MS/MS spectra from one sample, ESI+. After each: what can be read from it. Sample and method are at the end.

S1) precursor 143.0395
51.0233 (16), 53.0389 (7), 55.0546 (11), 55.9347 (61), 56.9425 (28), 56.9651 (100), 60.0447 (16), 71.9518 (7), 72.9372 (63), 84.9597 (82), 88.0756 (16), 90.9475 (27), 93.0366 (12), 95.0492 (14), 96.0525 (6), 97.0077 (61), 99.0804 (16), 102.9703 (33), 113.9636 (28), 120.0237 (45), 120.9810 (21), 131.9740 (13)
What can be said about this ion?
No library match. No formula scored well. Low-mass fragments fit 95.0492 C6H7O+. Eluted at 248 s.

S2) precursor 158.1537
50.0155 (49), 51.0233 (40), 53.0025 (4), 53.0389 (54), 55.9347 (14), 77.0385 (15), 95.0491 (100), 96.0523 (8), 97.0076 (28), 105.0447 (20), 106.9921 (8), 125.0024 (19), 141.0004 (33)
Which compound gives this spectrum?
Best ion formula, uncertain: C9H20NO+. This spectrum alone may not be enough to confirm it. Much of the strong signal is not assigned to this ion. Eluted at 249 s.

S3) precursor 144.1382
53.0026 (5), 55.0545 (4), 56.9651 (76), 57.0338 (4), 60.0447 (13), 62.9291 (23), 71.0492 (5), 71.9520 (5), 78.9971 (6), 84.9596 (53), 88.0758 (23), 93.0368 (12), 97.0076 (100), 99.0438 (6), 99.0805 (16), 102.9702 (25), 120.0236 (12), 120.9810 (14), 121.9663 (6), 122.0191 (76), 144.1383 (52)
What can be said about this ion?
Ion formula C8H18NO+; adduct and structure open. A better scan would help confirm this. Much of the strong signal is not assigned to this ion. Eluted at 249 s.

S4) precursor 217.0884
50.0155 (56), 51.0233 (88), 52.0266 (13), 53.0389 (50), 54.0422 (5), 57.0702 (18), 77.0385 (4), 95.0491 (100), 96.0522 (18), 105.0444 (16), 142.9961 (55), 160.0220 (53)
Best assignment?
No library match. Tentative formulas, best first: C10H17O3S+ (56% of fragment height). Low-mass fragments fit 95.0491 C6H7O+, 57.0702 C4H9+, 53.0389 C4H5+, 51.0233 C4H3+. Eluted at 250 s.

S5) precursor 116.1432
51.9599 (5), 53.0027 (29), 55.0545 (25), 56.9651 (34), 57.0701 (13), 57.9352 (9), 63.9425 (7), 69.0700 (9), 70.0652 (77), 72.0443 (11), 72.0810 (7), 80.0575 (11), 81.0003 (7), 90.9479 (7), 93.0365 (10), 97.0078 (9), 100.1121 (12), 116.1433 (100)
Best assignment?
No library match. No formula scored well. Mass differences fit C3H9N to 57.0701. Low-mass fragments fit 100.1121 C6H14N+, 72.0810 C4H10N+, 57.0701 C4H9+. Eluted at 250 s.

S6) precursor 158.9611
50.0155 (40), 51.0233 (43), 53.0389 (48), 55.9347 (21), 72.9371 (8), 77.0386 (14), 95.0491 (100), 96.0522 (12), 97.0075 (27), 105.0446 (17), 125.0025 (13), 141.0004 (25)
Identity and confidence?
Probably not a sample metabolite as such: iron adduct ion, FeC3H5NO3+. A better scan would help confirm this. Eluted at 251 s.

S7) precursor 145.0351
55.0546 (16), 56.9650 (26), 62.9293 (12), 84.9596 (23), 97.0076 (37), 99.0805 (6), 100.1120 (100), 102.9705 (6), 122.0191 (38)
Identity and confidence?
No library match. No formula scored well. Eluted at 251 s.

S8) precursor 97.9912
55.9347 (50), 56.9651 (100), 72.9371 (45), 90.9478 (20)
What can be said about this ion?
Reads as inorganic or metal-containing ion. Eluted at 252 s.

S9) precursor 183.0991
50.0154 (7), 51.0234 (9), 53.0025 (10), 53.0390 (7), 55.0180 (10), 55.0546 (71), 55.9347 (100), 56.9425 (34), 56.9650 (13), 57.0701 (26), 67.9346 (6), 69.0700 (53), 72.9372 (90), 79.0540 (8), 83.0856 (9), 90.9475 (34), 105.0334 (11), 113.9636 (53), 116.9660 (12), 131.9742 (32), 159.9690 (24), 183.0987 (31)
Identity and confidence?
Best ion formula, uncertain: C8H16NaO3+. Much of the strong signal is not assigned to this ion. Eluted at 252 s.

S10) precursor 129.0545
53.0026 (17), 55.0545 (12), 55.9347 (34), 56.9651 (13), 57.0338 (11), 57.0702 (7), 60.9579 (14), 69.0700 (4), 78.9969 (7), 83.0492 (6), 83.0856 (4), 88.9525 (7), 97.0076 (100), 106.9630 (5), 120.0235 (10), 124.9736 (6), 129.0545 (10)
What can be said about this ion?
Best ion formula, uncertain: C6H9O3+. This spectrum alone may not be enough to confirm it. Much of the strong signal is not assigned to this ion. Eluted at 252 s.

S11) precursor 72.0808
53.0025 (6), 53.0388 (5), 55.0546 (100, C4H7+ (NH3 lost)), 57.0575 (15), 58.9609 (5), 60.9579 (26), 72.0807 (55, precursor)
Best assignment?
Ion formula C4H10N+; adduct and structure open. Eluted at 253 s.

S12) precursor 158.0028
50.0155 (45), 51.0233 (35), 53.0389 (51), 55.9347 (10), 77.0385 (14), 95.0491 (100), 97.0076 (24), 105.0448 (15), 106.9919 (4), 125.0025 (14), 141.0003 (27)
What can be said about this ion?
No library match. No formula scored well. Eluted at 253 s.

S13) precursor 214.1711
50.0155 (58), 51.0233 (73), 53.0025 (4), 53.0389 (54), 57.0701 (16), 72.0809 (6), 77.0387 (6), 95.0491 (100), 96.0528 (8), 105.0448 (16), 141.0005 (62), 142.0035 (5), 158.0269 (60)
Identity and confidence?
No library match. No formula scored well. Eluted at 253 s.

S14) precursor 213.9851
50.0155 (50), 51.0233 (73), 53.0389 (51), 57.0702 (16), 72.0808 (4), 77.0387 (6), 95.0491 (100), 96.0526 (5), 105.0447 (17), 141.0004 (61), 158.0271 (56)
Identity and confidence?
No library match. No formula scored well. Eluted at 253 s.

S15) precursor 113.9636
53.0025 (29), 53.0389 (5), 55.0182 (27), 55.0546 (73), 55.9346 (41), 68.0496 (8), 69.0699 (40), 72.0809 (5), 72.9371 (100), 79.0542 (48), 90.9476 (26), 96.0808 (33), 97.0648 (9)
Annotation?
Probably not a sample metabolite as such: iron adduct ion, FeC2H4NO+. Eluted at 254 s.

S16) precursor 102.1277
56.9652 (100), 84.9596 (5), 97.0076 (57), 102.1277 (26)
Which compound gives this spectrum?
Best ion formula, uncertain: C6H16N+. Much of the strong signal is not assigned to this ion. Eluted at 254 s.

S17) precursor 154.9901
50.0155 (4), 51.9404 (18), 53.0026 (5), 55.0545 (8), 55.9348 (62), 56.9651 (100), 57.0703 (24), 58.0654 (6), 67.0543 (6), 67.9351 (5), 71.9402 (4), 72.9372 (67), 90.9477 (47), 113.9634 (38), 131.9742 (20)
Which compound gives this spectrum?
Reads as inorganic or metal-containing ion. Eluted at 254 s.

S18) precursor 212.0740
50.0155 (45, C4H2+•), 51.0233 (70, C4H3+), 53.0025 (7, C3HO+), 53.0389 (54, C4H5+), 55.0546 (9, C4H7+), 56.9651 (26), 57.0702 (6, C4H9+), 70.0653 (38, C4H8N+), 71.0731 (10), 77.0385 (10, C6H5+), 95.0491 (100, C6H7O+), 96.0525 (6), 105.0446 (18), 141.0004 (52, C6H5O2S+ (C4H9N lost)), 170.0272 (7, C7H8NO2S+ (C3H6 lost)), 212.0743 (35, precursor)
Best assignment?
Best ion formula, uncertain: C10H14NO2S+. Eluted at 255 s.
Ranked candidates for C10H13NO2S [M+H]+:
1-(benzenesulfonyl)pyrrolidine, O=S(=O)(c1ccccc1)N1CCCC1 0.44
none of these 0.56

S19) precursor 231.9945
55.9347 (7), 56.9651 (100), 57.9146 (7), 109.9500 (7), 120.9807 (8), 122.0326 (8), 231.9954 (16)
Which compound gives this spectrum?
Reads as inorganic or metal-containing ion. A better scan would help confirm this. Eluted at 255 s.

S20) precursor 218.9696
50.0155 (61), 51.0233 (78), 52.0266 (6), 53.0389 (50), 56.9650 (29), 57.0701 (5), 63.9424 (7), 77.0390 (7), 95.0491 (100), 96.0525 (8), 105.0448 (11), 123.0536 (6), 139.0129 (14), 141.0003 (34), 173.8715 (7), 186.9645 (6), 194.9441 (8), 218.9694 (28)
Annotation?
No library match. Tentative formulas, best first: C8H8ClOS2+ (48% of fragment height). Mass differences fit SO3 to 139.0129. Low-mass fragments fit 51.0233 C4H3+. Eluted at 255 s.

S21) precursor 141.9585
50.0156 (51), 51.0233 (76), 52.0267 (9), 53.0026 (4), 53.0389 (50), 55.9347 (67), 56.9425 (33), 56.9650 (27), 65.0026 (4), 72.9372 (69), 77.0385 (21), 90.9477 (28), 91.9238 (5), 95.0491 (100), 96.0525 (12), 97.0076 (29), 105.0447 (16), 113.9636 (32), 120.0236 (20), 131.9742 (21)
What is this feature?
Probably not a sample metabolite as such: iron adduct ion, FeC3H4NO2+. Eluted at 256 s.

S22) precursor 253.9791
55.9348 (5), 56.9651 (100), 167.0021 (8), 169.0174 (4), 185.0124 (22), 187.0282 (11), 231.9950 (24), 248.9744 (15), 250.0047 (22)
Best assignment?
Probably not a sample metabolite as such: calcium adduct ion, CaC8H8NO4S+. Eluted at 256 s.

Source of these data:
Species: Homo sapiens
Mass spectrometer: Q Exactive
Material: plasma
Clinical group: first episode psychosis
Title: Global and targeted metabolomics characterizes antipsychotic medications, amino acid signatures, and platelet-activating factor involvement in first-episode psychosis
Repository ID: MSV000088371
